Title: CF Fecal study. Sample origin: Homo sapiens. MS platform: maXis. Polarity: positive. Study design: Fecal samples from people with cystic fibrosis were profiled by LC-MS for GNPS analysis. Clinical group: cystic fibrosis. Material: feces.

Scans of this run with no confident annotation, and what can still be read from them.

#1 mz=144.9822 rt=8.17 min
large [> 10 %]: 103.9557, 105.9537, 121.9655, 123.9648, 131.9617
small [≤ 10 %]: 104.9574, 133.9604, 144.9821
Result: Reads as inorganic or metal-containing ion. (p = 0.80)

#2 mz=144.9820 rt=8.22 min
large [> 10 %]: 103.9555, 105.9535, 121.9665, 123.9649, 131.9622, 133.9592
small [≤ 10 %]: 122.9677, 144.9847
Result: Reads as inorganic or metal-containing ion. (p = 0.80)

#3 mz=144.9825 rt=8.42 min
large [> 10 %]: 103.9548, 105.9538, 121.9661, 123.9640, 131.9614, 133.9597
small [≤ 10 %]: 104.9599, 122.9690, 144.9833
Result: Reads as inorganic or metal-containing ion. (p = 0.80)

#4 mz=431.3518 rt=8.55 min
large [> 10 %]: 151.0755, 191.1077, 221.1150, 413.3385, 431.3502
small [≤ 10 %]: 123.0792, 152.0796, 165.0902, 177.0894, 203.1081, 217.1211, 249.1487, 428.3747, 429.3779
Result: Ion formula probably C28H47O3+. A better scan would help confirm this. (p = 0.78).
Peaks: 431.3502 precursor; 249.1487 C15H21O3+; 217.1211 C14H17O2+; 191.1077 C12H15O2+; 165.0902 C10H13O2+; 151.0755 C9H11O2+

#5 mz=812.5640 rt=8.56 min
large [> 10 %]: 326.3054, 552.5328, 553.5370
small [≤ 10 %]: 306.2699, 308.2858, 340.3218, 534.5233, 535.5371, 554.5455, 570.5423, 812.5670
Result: C41H83NO12P+; most likely C41H82NO12P as [M+H]+. No structure assigned. (p = 0.84).
Peaks: 812.5670 precursor; 570.5423 C35H72NO4+; 552.5328 C35H70NO3+; 534.5233 C35H68NO2+; 340.3218 C21H42NO2+; 326.3054 C20H40NO2+

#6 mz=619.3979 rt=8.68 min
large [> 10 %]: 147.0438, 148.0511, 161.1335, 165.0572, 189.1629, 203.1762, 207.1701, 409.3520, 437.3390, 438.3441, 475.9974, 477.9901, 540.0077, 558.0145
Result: Ion formula probably C39H55O6+. Much of the strong signal is not assigned to this ion.

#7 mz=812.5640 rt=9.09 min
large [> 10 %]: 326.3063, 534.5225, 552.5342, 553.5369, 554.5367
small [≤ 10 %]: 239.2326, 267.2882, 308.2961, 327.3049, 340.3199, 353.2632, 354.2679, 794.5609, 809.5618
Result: C41H83NO12P+; most likely C41H82NO12P as [M+H]+. No structure assigned. (p = 0.83).
Peaks: 552.5342 C35H70NO3+; 534.5225 C35H68NO2+; 340.3199 C21H42NO2+; 327.3049 C24H39+; 326.3063 C20H40NO2+; 308.2961 C20H38NO+

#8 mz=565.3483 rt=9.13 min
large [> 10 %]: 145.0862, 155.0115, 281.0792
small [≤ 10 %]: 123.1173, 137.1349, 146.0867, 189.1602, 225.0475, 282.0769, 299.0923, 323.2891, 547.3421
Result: C28H54O9P+; most likely C28H53O9P as [M+H]+. No structure assigned. (p = 0.97).
Peaks: 547.3421 C28H52O8P+ (H2O lost); 281.0792 C10H18O7P+; 145.0862 C7H13O3+; 123.1173 C9H15+

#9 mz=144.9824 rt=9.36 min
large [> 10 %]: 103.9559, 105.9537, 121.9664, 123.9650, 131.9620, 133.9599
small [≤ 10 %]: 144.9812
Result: Reads as inorganic or metal-containing ion. (p = 0.80)

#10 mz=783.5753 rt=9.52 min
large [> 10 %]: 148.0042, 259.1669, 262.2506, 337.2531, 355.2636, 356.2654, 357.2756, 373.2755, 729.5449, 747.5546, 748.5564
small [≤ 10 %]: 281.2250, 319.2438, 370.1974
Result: [M+H]+ of C48H78O8; a weak lead is CC(CCC(=O)O)C1CCC2C3C(O)CC4CC(OC(=O)CCC(C)C5CCC6C7C(O)CC8CC(O)CCC8(C)C7CC(O)C56C)CCC4(C)C3CCC12C or something close to it. (p = 0.51).
Candidates for C48H78O8 [M+H]+, with the chance of each: 23% CC(CCC(=O)O)C1CCC2C3C(O)CC4CC(OC(=O)CCC(C)C5CCC6C7C(O)CC8CC(O)CCC8(C)C7CC(O)C56C)CCC4(C)C3CCC12C; 12% CC(CCC(=O)OC1CCC2(C)C(C1)CC(O)C1C2CC(O)C2(C)C(C(C)CCC(=O)O)CCC12)C1CCC2C3CCC4CC(O)CCC4(C)C3CC(O)C12C; 7% CC(CCC(=O)OC1CCC2(C)C(C1)CC(O)C1C2CC(O)C2(C)C(C(C)CCC(=O)O)CCC12)C1CCC2C3C(O)CC4CC(O)CCC4(C)C3CCC12C; 58% not listed
Peaks: 747.5546 C48H75O6+ (2 H2O lost); 729.5449 C48H73O5+ (3 H2O lost); 373.2755 C24H37O3+; 355.2636 C24H35O2+; 337.2531 C24H33O+; 281.2250 C21H29+

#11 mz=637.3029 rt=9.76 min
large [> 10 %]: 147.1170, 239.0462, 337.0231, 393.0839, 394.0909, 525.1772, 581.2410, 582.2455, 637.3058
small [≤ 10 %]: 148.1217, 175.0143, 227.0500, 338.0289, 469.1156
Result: Ion formula probably C33H51O8P2+. (p = 0.58).
Peaks: 637.3058 precursor; 581.2410 C29H43O8P2+ (C4H8 lost); 525.1772 C25H35O8P2+; 469.1156 C21H27O8P2+; 337.0231 C11H15O8P2+; 239.0462 C11H12O4P+; 147.1170 C11H15+

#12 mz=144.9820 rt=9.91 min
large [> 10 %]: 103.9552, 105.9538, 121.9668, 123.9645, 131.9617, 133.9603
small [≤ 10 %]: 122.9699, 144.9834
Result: Reads as inorganic or metal-containing ion. (p = 0.80)

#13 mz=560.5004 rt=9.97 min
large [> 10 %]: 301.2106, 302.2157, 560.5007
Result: Composition C34H67NNaO3+; not identified further. This ion alone may not settle the call.

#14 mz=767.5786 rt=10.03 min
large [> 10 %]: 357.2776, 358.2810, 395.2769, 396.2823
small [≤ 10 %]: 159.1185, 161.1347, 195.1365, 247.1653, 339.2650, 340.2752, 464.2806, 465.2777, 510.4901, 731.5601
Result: [M+H]+ of C48H78O7; a weak lead is CC(CCC(=O)OC1CCC2(C)C(CCC3C2CC(O)C2(C)C(C(C)CCC(=O)O)CCC32)C1)C1CCC2C3CCC4CC(O)CCC4(C)C3CC(O)C12C or something close to it. Likely class: Steroids and steroid derivatives. A better scan would help confirm this. (p = 0.50).
Candidates for C48H78O7 [M+H]+, with the chance of each: 10% CC(CCC(=O)OC1CCC2(C)C(C1)CC(O)C1C2CCC2(C)C(C(C)CCC(=O)O)CCC12)C1CCC2C3C(O)CC4CC(O)CCC4(C)C3CCC12C; 7% CC(CCC(=O)OC1CCC2(C)C(CCC3C2CC(O)C2(C)C(C(C)CCC(=O)O)CCC32)C1)C1CCC2C3CCC4CC(O)CCC4(C)C3CC(O)C12C; 3% CC(CCC(=O)O)C1CCC2C3C(O)CC4CC(OC(=O)CCC(C)C5CCC6C7CCC8CC(O)CCC8(C)C7CC(O)C56C)CCC4(C)C3CCC12C; 3% CC(CCC(=O)OC1CCC2(C)C(C1)CC(O)C1C2CCC2(C)C(C(C)CCC(=O)O)CCC12)C1CCC2C3CC(O)C4CC(O)CCC4(C)C3CCC12C; 3% CC(CCC(=O)OC1CC2CC(O)CCC2(C)C2CCC3(C)C(C(C)CCC(=O)O)CCC3C12)C1CCC2C3C(O)CC4CC(O)CCC4(C)C3CCC12C; 74% not listed
Peaks: 731.5601 C48H75O5+ (2 H2O lost); 395.2769 C23H39O5+; 357.2776 C24H37O2+

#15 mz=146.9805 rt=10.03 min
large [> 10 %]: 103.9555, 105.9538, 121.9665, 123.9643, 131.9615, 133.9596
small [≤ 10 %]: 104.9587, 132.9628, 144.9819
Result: Reads as inorganic or metal-containing ion. (p = 0.80)

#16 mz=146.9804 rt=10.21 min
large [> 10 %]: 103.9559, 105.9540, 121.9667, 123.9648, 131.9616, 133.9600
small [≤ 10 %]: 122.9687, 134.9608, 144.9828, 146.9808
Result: Reads as inorganic or metal-containing ion. (p = 0.80)

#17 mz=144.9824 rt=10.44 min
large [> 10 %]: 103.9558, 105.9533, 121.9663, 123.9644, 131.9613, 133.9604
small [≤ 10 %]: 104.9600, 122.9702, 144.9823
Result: Reads as inorganic or metal-containing ion. (p = 0.80)

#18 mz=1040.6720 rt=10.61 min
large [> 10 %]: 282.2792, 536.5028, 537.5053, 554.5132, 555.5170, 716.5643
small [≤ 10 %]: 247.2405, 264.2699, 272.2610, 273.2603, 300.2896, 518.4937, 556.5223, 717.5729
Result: Ion formula probably C52H98NO19+. Much of the strong signal is not assigned to this ion.

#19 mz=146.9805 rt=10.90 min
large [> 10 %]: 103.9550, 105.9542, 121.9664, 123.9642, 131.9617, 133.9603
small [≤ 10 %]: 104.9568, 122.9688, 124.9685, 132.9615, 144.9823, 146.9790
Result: Reads as inorganic or metal-containing ion. (p = 0.80)

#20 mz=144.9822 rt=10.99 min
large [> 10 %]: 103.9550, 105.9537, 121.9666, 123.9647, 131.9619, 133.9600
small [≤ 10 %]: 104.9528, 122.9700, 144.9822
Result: Reads as inorganic or metal-containing ion. (p = 0.80)

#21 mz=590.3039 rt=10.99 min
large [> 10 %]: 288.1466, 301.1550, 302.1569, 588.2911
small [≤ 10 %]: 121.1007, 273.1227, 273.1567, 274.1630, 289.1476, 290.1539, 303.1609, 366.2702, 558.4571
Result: Ion formula probably C33H41N4O6+. The selected precursor is its M+1 isotope peak. (p = 0.59)

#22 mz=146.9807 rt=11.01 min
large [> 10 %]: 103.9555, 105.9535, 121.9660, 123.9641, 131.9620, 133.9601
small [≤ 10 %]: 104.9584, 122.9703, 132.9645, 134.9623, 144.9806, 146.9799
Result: Reads as inorganic or metal-containing ion. (p = 0.80)

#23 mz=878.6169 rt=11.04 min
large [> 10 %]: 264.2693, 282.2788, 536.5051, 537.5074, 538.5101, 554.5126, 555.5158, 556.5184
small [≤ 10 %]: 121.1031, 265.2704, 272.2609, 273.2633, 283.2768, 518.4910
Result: A weak lead: Hex2Cer 34:1;O3, C46H87NO14, [M+H]+. (p = 0.74).
Peaks: 554.5126 C34H68NO4+; 536.5051 C34H66NO3+; 518.4910 C34H64NO2+; 282.2788 C18H36NO+; 264.2693 C18H34N+

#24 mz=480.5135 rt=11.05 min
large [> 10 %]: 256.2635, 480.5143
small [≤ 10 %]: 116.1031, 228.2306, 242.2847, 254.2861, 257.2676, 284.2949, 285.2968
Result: C32H66NO+; most likely C32H65NO as [M+H]+. No structure assigned. A better scan would help confirm this. (p = 0.83).
Candidates for C32H65NO [M+H]+, with the chance of each: 30% N-hexadecylhexadecanamide, CCCCCCCCCCCCCCCCNC(=O)CCCCCCCCCCCCCCC; 13% N-tetradecyloctadecanamide, CCCCCCCCCCCCCCCCCC(=O)NCCCCCCCCCCCCCC; 11% N-octadecyltetradecanamide, CCCCCCCCCCCCCCCCCCNC(=O)CCCCCCCCCCCCC; 46% not listed
Peaks: 480.5143 precursor; 284.2949 C18H38NO+; 256.2635 C16H34NO+; 242.2847 C16H36N+

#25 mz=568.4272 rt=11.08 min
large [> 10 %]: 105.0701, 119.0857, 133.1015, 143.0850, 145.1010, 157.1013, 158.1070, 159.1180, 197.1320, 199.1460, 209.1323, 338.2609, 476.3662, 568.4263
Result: Small ions: 157.1013 C12H13+, 145.1010 C11H13+, 143.0850 C11H11+, 133.1015 C10H13+, 119.0857 C9H11+, 105.0701 C8H9+.

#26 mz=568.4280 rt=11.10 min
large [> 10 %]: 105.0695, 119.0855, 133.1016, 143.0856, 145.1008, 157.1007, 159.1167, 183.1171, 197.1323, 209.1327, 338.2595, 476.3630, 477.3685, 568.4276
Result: Tentative formulas, best first: C36H59NO2P+, score 0.11. Small ions: 159.1167 C12H15+, 157.1007 C12H13+, 145.1008 C11H13+, 143.0856 C11H11+, 133.1016 C10H13+, 119.0855 C9H11+, 105.0695 C8H9+.

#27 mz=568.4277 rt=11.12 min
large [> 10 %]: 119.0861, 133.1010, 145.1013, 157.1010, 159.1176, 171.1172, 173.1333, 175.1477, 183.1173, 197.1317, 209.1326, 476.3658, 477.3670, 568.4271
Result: Tentative formulas, best first: C36H59NO2P+, score 0.14. Small ions: 173.1333 C13H17+, 171.1172 C13H15+, 159.1176 C12H15+, 157.1010 C12H13+, 145.1013 C11H13+, 133.1010 C10H13+, 119.0861 C9H11+.

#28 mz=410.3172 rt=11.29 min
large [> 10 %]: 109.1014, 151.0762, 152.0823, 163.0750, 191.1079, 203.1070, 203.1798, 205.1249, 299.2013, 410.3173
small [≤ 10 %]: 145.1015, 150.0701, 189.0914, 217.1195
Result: Small ions: 151.0762 C9H11O2+, 145.1015 C11H13+, 109.1014 C8H13+.

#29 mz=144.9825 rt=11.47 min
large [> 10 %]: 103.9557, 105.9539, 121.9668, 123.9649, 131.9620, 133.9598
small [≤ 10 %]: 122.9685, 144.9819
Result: Reads as inorganic or metal-containing ion. (p = 0.80)
